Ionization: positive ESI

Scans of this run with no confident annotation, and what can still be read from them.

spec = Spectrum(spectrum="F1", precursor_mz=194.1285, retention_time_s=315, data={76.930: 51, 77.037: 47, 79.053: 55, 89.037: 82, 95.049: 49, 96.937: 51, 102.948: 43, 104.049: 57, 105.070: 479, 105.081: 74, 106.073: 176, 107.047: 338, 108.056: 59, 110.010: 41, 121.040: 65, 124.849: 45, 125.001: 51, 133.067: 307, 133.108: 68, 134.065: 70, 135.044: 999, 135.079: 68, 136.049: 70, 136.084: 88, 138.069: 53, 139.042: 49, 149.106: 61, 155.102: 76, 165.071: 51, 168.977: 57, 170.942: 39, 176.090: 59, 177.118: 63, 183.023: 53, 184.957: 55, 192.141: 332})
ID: Best ion formula, uncertain: C10H16N3O+. This scan alone may not settle the call.

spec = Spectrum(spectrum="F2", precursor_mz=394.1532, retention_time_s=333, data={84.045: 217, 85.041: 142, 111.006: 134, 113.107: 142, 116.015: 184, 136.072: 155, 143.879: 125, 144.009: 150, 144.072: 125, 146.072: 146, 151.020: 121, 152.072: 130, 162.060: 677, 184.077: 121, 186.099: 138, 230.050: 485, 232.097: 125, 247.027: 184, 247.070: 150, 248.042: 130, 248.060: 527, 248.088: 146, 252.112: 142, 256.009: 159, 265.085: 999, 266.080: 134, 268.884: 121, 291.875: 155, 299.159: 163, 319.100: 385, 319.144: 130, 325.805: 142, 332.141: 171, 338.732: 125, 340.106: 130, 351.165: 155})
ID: Mass differences fit C6H10O5 to 232.097. Small ions: 113.107 C6H13N2+, 85.041 C3H5N2O+. Formula: undetermined. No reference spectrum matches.

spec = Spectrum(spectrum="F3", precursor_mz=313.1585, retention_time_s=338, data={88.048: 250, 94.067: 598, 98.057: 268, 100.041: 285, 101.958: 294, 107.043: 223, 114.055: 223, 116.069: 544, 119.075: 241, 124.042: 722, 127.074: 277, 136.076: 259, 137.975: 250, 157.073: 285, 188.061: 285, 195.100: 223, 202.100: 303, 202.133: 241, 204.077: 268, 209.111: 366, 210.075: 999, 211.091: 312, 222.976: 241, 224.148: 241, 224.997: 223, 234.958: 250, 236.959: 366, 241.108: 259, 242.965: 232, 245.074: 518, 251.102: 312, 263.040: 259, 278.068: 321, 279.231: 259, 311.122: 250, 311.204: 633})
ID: Small ions: 116.069 C5H10NO2+, 100.041 C4H6NO2+, 94.067 C6H8N+. Formula: undetermined. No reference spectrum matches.
